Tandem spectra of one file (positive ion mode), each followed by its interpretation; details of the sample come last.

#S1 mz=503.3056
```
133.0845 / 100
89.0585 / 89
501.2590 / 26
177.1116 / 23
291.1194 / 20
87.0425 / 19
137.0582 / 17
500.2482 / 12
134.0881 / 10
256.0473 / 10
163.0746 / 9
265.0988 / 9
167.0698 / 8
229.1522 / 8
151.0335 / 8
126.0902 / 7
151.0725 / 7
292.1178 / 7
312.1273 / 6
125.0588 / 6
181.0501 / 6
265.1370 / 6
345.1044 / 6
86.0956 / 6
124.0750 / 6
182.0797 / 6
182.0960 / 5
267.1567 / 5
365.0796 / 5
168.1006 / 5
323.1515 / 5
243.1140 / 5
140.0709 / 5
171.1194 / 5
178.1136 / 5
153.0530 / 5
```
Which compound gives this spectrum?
Likely undecaethylene glycol, OCCOCCOCCOCCOCCOCCOCCOCCOCCOCCOCCO (C22H46O12, [M+H]+). Likely class: Organooxygen compounds. Estimated probability 0.85. tR 3.8 min.
Possible structures for C22H46O12 [M+H]+ (probability): undecaethylene glycol, OCCOCCOCCOCCOCCOCCOCCOCCOCCOCCOCCO, p=85%; not listed, p=15%
Assigned peaks: 267.1567 C15H23O4+; 243.1140 C19H15+; 177.1116 C8H17O4+ (piece *CCOCCOCCOCCO); 167.0698 C9H11O3+; 163.0746 C10H11O2+; 153.0530 C8H9O3+; 151.0725 C9H11O2+; 137.0582 C8H9O2+; 133.0845 C6H13O3+ (piece *CCOCCOCCO); 125.0588 C7H9O2+; 89.0585 C4H9O2+ (piece *CCOCCO); 87.0425 C4H7O2+

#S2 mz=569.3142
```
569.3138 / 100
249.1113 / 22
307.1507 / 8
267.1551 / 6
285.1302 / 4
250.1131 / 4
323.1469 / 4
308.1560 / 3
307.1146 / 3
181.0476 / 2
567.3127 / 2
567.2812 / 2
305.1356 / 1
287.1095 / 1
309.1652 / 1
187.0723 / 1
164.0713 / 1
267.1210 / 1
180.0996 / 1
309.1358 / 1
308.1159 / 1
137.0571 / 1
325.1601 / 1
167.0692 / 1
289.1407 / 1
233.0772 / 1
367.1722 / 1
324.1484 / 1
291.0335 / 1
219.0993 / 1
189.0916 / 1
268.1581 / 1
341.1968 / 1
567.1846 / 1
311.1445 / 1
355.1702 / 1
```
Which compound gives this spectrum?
Likely dodecaethylene glycol, OCCOCCOCCOCCOCCOCCOCCOCCOCCOCCOCCOCCO (C24H50O13, [M+Na]+). Likely class: Organooxygen compounds. Another ion of the same compound would help confirm this. Estimated probability 0.75. tR 3.9 min.
Assigned peaks: 569.3138 precursor; 267.1210 C14H19O5+; 249.1113 C14H17O4+; 181.0476 C9H9O4+; 167.0692 C9H11O3+

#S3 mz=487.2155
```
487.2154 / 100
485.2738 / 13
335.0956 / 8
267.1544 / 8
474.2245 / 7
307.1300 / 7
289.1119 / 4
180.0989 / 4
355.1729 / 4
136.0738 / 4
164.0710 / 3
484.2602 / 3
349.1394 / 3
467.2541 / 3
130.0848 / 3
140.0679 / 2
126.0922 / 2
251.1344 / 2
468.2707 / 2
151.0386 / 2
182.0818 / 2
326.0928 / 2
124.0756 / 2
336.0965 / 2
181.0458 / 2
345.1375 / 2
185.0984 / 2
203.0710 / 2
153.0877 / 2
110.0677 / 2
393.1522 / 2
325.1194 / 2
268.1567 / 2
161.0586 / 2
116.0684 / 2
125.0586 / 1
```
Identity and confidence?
Neutral losses: C5H8O4 to 355.1729. Fragments with one fitting formula: 124.0756 C7H10NO+, 116.0684 C5H10NO2+. Formula: undetermined. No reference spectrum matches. tR 3.9 min.

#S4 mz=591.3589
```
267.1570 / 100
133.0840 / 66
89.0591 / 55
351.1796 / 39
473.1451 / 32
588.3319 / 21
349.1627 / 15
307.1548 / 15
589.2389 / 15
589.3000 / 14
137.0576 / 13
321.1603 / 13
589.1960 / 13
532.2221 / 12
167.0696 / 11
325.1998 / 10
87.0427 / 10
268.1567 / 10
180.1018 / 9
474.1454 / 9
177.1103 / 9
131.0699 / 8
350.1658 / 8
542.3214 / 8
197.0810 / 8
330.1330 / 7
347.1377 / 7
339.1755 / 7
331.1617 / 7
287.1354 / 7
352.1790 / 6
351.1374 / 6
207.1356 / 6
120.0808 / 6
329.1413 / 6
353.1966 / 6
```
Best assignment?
Likely HO-PEG13-OH, OCCOCCOCCOCCOCCOCCOCCOCCOCCOCCOCCOCCOCCO (C26H54O14, [M+H]+). Estimated probability 0.85. tR 3.9 min.
Possible structures for C26H54O14 [M+H]+ (probability): HO-PEG13-OH, OCCOCCOCCOCCOCCOCCOCCOCCOCCOCCOCCOCCOCCO, p=85%; not listed, p=15%
Assigned peaks: 329.1413 C12H25O10+; 325.1998 C18H29O5+; 267.1570 C15H23O4+; 207.1356 C13H19O2+; 177.1103 C8H17O4+ (piece *CCOCCOCCOCCO); 167.0696 C9H11O3+; 137.0576 C8H9O2+; 133.0840 C6H13O3+ (piece *CCOCCOCCO); 131.0699 C6H11O3+; 89.0591 C4H9O2+ (piece *CCOCCO); 87.0427 C4H7O2+

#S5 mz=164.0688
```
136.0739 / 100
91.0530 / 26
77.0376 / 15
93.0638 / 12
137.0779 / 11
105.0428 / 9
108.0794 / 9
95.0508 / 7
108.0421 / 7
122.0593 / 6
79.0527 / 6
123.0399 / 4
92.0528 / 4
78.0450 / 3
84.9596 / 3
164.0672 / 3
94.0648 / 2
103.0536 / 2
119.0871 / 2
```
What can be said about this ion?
Best ion formula, uncertain: C9H10NO2+. This scan alone may not settle the call. Estimated probability 0.68. tR 4.0 min.
Assigned peaks: 164.0672 precursor; 136.0739 C8H10NO+ (CO lost); 122.0593 C7H8NO+ (C2H2O lost); 108.0794 C7H10N+ (C2O2 lost); 108.0421 C6H6NO+ (C3H4O lost); 91.0530 C7H7+ (C2H3NO2 lost); 79.0527 C6H7+ (C3H3NO2 lost); 77.0376 C6H5+ (C3H5NO2 lost)

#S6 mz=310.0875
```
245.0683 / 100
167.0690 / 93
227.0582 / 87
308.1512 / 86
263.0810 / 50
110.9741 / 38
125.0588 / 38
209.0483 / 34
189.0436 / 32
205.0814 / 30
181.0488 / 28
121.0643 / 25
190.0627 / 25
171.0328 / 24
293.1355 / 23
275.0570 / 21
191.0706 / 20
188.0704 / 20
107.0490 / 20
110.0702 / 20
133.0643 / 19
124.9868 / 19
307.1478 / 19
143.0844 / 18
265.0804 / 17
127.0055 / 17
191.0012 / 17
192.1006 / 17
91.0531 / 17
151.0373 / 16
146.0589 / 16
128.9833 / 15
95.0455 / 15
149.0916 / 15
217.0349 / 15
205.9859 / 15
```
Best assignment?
Fragments with one fitting formula: 143.0844 C11H11+. Formula: undetermined. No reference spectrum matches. tR 4.1 min.

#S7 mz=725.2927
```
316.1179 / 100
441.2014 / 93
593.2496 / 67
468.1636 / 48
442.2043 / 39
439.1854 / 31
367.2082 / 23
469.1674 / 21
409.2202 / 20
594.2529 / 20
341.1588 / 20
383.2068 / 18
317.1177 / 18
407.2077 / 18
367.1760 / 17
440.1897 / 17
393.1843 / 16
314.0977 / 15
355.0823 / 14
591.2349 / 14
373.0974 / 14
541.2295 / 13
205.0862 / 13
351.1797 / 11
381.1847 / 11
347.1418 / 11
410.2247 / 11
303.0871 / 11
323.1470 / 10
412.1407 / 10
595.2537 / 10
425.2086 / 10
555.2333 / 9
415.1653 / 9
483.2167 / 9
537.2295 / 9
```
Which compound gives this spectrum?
Neutral losses: C5H8O4 to 593.2496. Formula candidates: C35H50O14P+ (score 0.10, explains 100%). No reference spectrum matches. tR 4.1 min.

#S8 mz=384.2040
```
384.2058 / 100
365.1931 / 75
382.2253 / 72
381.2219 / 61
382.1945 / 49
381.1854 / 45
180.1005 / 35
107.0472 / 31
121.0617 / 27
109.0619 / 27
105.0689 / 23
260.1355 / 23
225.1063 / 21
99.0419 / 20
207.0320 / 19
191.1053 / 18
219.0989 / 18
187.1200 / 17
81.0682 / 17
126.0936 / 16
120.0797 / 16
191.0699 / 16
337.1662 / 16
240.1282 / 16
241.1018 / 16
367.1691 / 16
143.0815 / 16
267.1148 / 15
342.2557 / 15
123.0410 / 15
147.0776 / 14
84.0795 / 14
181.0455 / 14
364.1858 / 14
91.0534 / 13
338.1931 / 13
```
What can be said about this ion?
Neutral losses: CH2O2 to 338.1931. Fragments with one fitting formula: 120.0797 C8H10N+, 105.0689 C8H9+, 91.0534 C7H7+, 84.0795 C5H10N+. Formula: undetermined. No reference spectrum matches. tR 4.2 min.

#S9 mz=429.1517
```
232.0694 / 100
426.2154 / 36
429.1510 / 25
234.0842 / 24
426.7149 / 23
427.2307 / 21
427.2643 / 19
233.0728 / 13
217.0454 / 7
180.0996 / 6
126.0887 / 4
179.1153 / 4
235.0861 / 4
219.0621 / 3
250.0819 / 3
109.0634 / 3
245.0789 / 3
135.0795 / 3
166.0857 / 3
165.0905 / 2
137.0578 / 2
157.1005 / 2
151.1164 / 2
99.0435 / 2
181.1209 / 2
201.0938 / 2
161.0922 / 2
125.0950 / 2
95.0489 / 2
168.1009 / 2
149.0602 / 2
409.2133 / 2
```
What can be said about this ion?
[M+Na]+ of C21H26O8; best candidate, uncertain: COc1cc(C(O)C(CO)Oc2c(OC)cc(C=CCO)cc2OC)ccc1O. This scan alone may not settle the call. Estimated probability 0.54. tR 4.2 min.
Possible structures for C21H26O8 [M+Na]+ (probability): COc1cc(C(O)C(CO)Oc2c(OC)cc(C=CCO)cc2OC)ccc1O, p=54%; COc1ccc(C(O)C(CO)Oc2c(OC)cc(C=CCO)cc2OC)cc1O, p=3%; not listed, p=43%
Assigned peaks: 429.1510 precursor; 217.0454 C10H10NaO4+

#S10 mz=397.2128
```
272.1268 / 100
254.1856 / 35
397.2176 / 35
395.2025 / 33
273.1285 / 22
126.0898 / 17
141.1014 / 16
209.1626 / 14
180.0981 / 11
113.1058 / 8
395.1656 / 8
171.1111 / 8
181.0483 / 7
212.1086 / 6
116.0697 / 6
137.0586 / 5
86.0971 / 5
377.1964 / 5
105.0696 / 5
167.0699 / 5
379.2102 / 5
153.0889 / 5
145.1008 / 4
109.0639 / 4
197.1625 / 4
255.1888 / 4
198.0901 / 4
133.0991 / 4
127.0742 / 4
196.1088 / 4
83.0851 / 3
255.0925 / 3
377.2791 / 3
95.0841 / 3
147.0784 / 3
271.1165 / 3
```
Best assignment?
Fragments with one fitting formula: 116.0697 C5H10NO2+, 113.1058 C6H13N2+, 86.0971 C5H12N+. Formula: undetermined. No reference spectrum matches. tR 4.2 min.

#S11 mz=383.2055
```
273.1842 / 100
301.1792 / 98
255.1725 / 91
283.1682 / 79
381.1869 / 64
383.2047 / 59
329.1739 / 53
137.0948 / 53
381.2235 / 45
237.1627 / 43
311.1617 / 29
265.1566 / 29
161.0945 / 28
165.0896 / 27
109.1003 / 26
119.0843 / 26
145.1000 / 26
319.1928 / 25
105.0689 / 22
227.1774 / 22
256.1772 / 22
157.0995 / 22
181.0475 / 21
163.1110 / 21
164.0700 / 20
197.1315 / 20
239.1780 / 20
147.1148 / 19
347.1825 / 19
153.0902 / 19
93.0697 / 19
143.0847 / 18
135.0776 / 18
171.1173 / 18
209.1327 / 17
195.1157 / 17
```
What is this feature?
Ion C20H31O7+, likely [M+H]+ of C20H30O7; structure open. Estimated probability 0.89. tR 4.3 min.
Assigned peaks: 383.2047 precursor; 347.1825 C20H27O5+ (2 H2O lost); 329.1739 C20H25O4+ (3 H2O lost); 311.1617 C20H23O3+ (H8O4 lost); 301.1792 C19H25O3+ (CH6O4 lost); 283.1682 C19H23O2+; 273.1842 C18H25O2+; 265.1566 C19H21O+; 255.1725 C18H23O+; 239.1780 C18H23+; 237.1627 C18H21+; 227.1774 C17H23+; 197.1315 C15H17+; 195.1157 C15H15+; 181.0475 C9H9O4+; 165.0896 C10H13O2+; 163.1110 C11H15O+; 161.0945 C11H13O+; 157.0995 C12H13+; 153.0902 C9H13O2+; 147.1148 C11H15+; 145.1000 C11H13+; 143.0847 C11H11+; 137.0948 C9H13O+; 119.0843 C9H11+; 109.1003 C8H13+; 105.0689 C8H9+; 93.0697 C7H9+

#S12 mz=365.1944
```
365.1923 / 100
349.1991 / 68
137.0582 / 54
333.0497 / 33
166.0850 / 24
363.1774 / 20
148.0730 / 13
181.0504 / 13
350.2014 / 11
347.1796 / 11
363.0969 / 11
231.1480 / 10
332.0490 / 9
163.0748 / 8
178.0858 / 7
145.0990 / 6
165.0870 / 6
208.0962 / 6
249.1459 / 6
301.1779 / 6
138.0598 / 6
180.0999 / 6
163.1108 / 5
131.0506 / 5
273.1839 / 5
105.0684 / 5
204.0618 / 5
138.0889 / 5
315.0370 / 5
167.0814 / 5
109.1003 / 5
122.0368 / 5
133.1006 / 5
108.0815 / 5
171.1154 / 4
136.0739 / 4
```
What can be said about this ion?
Best ion formula, uncertain: C20H29O6+. Another ion of the same compound would help confirm this. tR 4.3 min.

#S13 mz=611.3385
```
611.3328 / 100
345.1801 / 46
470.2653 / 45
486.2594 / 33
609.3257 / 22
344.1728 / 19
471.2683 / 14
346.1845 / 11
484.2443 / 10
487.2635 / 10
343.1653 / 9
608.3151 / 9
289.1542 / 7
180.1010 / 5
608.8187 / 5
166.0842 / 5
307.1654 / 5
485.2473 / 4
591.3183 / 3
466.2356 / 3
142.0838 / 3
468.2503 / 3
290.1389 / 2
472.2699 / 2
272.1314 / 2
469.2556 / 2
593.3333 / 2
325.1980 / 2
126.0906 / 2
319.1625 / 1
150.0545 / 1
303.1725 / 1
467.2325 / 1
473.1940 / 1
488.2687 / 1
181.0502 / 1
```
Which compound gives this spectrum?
Best ion formula, uncertain: C33H47N4O7+. Estimated probability 0.64. tR 4.3 min.
Assigned peaks: 470.2653 C31H36NO3+; 469.2556 C28H37O6+; 468.2503 C31H34NO3+; 466.2356 C31H32NO3+; 344.1728 C22H22N3O+; 343.1653 C24H23O2+; 307.1654 C21H23O2+; 180.1010 C10H14NO2+; 166.0842 C9H12NO2+

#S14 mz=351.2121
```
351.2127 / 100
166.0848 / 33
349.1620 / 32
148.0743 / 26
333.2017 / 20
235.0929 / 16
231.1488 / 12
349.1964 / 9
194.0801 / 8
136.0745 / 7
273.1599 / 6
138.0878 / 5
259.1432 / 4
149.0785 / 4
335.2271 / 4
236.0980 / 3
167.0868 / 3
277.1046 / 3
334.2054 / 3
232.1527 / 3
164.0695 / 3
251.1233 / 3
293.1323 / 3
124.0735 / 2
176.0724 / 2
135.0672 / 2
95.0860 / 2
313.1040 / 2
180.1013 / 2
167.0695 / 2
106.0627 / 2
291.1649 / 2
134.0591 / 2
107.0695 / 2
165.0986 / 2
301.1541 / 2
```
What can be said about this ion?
Fragments with one fitting formula: 107.0695 C4H11O3+, 95.0860 C7H11+. Formula: undetermined. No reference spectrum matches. tR 4.4 min.

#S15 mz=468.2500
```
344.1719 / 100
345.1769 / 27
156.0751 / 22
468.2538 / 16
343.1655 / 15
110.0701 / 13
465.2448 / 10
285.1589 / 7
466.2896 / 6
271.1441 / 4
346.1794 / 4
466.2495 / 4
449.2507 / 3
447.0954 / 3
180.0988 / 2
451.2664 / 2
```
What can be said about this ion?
Formula candidates: C26H34N3O5+ (score 0.27, explains 72%). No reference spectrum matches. tR 4.4 min.

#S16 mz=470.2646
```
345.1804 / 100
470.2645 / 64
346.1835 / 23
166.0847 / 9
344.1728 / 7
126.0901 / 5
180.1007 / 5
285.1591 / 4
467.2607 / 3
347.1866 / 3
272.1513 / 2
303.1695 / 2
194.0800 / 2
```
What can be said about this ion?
Formula candidates: C26H36N3O5+ (score 0.09, explains 91%). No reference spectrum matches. tR 4.5 min.

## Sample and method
Organism or sample type: Homo sapiens
MS platform: maXis
Study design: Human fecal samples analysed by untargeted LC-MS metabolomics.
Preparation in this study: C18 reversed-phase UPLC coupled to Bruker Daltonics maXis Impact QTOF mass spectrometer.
Material: feces
Method: C18 reversed-phase UPLC, Bruker maXis Impact QTOF
Data set: ONR - Human- QTOF
